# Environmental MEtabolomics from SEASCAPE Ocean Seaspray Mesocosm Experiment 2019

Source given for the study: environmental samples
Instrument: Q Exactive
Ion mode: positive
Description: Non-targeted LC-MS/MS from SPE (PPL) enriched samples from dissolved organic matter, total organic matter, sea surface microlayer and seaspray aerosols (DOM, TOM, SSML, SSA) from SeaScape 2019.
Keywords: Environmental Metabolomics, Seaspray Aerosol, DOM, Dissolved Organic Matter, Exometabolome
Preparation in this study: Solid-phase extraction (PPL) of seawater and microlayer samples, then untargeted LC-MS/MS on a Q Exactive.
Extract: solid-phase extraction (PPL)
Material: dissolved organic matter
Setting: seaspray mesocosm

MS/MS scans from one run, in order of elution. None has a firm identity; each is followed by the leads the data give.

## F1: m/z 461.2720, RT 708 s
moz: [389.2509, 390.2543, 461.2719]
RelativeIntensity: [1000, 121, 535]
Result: Likely formula C21H42O9 ([M+Na]+, ion C21H42NaO9+).
Peak formulas, by exact mass: 461.2719 C21H42NaO9+ (precursor); 389.2509 C18H38NaO7+ (loss of C3H4O2)
Chance of each structure for C21H42O9 [M+Na]+: 0.24 CC(O)COC(C)COC(C)COC(C)COC(C)COC(C)COCCC(=O)O; 0.11 CC(O)COC(C)COC(C)COC(C)COC(C)COC(C)COC(C)C(=O)O (in silico); 0.65 other

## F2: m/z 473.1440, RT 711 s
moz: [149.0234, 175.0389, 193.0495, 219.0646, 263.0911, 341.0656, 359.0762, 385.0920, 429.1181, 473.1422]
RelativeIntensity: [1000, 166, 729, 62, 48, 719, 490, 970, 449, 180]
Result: [M+H]+ of C24H24O10; a weak lead is O=C1OCCOCCOC(=O)c2cccc(c2)C(=O)OCCOCCOC(=O)c2cccc1c2 or something close to it. Class: Carboxylic acids and derivatives.
Peak formulas, by exact mass: 473.1422 C24H25O10+ (precursor); 429.1181 C22H21O9+ (loss of C2H4O); 385.0920 C20H17O8+ (loss of C4H8O2); 359.0762 C18H15O8+ (loss of C6H10O2); 341.0656 C18H13O7+ (loss of C6H12O3); 263.0911 C14H15O5+; 219.0646 C12H11O4+; 193.0495 C10H9O4+; 175.0389 C10H7O3+; 149.0234 C8H5O3+
Chance of each structure for C24H24O10 [M+H]+: 0.30 O=C1OCCOCCOC(=O)c2ccc(cc2)C(=O)OCCOCCOC(=O)c2ccc1cc2; 0.10 O=C1OCCOCCOC(=O)c2cccc(c2)C(=O)OCCOCCOC(=O)c2cccc1c2; 0.05 O=C1OCCOCCOC(=O)c2ccccc2C(=O)OCCOCCOC(=O)c2ccccc21; 0.55 other

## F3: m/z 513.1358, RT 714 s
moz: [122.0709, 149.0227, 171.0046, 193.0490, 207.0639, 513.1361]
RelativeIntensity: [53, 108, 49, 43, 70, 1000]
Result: Best ion formula, uncertain: C24H26NaO11+. This scan alone may not settle the call.
Peak formulas, by exact mass: 513.1361 C24H26NaO11+ (precursor); 193.0490 C10H9O4+; 149.0227 C8H5O3+

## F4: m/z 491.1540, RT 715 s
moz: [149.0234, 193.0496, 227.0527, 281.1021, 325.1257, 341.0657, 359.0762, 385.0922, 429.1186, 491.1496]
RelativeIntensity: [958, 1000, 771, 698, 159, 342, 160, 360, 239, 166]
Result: [M+H]+ of C24H26O11; a weak lead is O=C(OCCO)c1ccc(C(=O)OCCOC(=O)c2ccc(C(=O)OCCOCCO)cc2)cc1 or something close to it. Class: Carboxylic acids and derivatives. This scan alone may not settle the call.
Peak formulas, by exact mass: 491.1496 C24H27O11+ (precursor); 429.1186 C22H21O9+ (loss of C2H6O2); 385.0922 C20H17O8+ (loss of C4H10O3); 359.0762 C18H15O8+ (loss of C6H12O3); 341.0657 C18H13O7+ (loss of C6H14O4); 281.1021 C14H17O6+; 193.0496 C10H9O4+; 149.0234 C8H5O3+
Chance of each structure for C24H26O11 [M+H]+: 0.22 O=C(OCCO)c1ccc(C(=O)OCCOC(=O)c2ccc(C(=O)OCCOCCO)cc2)cc1; 0.78 other

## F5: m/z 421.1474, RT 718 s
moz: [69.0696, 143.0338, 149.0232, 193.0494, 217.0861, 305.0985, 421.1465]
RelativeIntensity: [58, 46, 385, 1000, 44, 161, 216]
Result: Best ion formula, uncertain: C21H25O9+.
Peak formulas, by exact mass: 421.1465 C21H25O9+ (precursor); 217.0861 C13H13O3+; 193.0494 C10H9O4+; 149.0232 C8H5O3+; 143.0338 C6H7O4+; 69.0696 C5H9+

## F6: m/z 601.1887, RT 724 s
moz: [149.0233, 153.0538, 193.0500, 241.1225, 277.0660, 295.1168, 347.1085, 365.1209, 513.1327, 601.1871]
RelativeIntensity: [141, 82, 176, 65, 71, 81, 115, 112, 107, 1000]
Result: Best ion formula, uncertain: C28H34NaO13+.
Peak formulas, by exact mass: 601.1871 C28H34NaO13+ (precursor); 365.1209 C16H22NaO8+; 295.1168 C15H19O6+; 241.1225 C16H17O2+; 193.0500 C10H9O4+; 153.0538 C8H9O3+; 149.0233 C8H5O3+

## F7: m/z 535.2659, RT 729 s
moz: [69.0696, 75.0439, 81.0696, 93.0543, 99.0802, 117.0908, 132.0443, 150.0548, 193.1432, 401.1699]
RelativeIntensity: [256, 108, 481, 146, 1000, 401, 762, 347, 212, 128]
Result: Likely formula C27H38N2O9 ([M+H]+, ion C27H39N2O9+).
Peak formulas, by exact mass: 401.1699 C21H25N2O6+ (loss of C6H14O3); 193.1432 C9H21O4+; 150.0548 C8H8NO2+; 132.0443 C8H6NO+; 117.0908 C6H13O2+; 99.0802 C6H11O+; 93.0543 C3H9O3+; 81.0696 C6H9+; 75.0439 C3H7O2+; 69.0696 C5H9+

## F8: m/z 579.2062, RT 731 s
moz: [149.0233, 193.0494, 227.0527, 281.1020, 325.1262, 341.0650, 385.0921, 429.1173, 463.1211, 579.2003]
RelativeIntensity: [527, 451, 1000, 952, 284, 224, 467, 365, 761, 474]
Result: Likely formula C26H36O13 ([M+Na]+, ion C26H36NaO13+). This scan alone may not settle the call.
Peak formulas, by exact mass: 579.2003 C26H36NaO13+ (precursor); 463.1211 C20H24NaO11+ (loss of C6H12O2); 325.1262 C14H22NaO7+; 281.1020 C14H17O6+; 227.0527 C8H12NaO6+; 193.0494 C10H9O4+; 149.0233 C8H5O3+

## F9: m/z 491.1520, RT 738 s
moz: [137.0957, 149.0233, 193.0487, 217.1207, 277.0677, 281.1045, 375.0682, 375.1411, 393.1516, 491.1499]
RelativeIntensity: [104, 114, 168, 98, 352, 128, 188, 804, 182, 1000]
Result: Best ion formula, uncertain: C22H28NaO11+. This scan alone may not settle the call.
Peak formulas, by exact mass: 491.1499 C22H28NaO11+ (precursor); 393.1516 C18H26NaO8+ (loss of C4H2O3); 375.1411 C18H24NaO7+ (loss of C4H4O4); 375.0682 C16H16NaO9+ (loss of C6H12O2); 277.0677 C12H14NaO6+; 193.0487 C10H9O4+; 149.0233 C8H5O3+; 137.0957 C9H13O+

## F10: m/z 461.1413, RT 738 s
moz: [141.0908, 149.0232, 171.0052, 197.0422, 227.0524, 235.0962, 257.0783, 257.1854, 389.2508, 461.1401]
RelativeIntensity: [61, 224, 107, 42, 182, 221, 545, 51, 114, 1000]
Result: Likely formula C21H26O10 ([M+Na]+, ion C21H26NaO10+).
Peak formulas, by exact mass: 461.1401 C21H26NaO10+ (precursor); 257.0783 C13H14NaO4+; 235.0962 C13H15O4+; 227.0524 C8H12NaO6+; 197.0422 C7H10NaO5+; 149.0232 C8H5O3+; 141.0908 C8H13O2+

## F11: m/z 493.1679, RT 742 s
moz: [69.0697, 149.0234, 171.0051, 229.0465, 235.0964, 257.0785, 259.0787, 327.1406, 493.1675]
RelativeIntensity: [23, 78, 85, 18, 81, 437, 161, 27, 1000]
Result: Best ion formula, uncertain: C22H30NaO11+.
Peak formulas, by exact mass: 493.1675 C22H30NaO11+ (precursor); 327.1406 C14H24NaO7+ (loss of C8H6O4); 259.0787 C9H16NaO7+; 257.0785 C13H14NaO4+; 235.0964 C13H15O4+; 229.0465 C11H10NaO4+; 149.0234 C8H5O3+; 69.0697 C5H9+

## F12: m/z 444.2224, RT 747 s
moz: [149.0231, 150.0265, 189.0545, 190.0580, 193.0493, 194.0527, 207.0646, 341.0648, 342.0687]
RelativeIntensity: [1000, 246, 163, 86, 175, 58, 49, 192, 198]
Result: Likely formula C21H30O9 ([M+NH4]+, ion C21H34NO9+). Class: Benzene and substituted derivatives.
Peak formulas, by exact mass: 207.0646 C11H11O4+; 193.0493 C10H9O4+; 189.0545 C11H9O3+; 149.0231 C8H5O3+

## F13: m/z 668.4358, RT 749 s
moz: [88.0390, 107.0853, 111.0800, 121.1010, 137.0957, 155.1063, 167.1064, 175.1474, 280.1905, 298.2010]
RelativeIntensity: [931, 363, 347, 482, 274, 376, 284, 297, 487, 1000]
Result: Best ion formula, uncertain: C36H62NO10+.
Peak formulas, by exact mass: 298.2010 C16H28NO4+; 280.1905 C16H26NO3+; 175.1474 C13H19+; 167.1064 C10H15O2+; 155.1063 C9H15O2+; 137.0957 C9H13O+; 121.1010 C9H13+; 111.0800 C7H11O+; 107.0853 C8H11+; 88.0390 C3H6NO2+

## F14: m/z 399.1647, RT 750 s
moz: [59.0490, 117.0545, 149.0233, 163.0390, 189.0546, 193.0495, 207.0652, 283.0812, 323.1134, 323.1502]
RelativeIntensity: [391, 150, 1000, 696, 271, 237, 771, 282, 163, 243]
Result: Best ion formula, uncertain: C19H27O9+.
Peak formulas, by exact mass: 283.0812 C13H15O7+ (loss of C6H12O2); 207.0652 C11H11O4+ (loss of C8H16O5); 193.0495 C10H9O4+; 189.0546 C11H9O3+; 163.0390 C9H7O3+; 149.0233 C8H5O3+; 117.0545 C5H9O3+; 59.0490 C3H7O+

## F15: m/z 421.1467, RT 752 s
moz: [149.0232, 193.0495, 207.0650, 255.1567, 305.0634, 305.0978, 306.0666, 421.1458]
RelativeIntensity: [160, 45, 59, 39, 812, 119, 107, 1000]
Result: Likely formula C19H26O9 ([M+Na]+, ion C19H26NaO9+).
Peak formulas, by exact mass: 421.1458 C19H26NaO9+ (precursor); 305.0634 C13H14NaO7+ (loss of C6H12O2); 207.0650 C11H11O4+; 193.0495 C10H9O4+; 149.0232 C8H5O3+
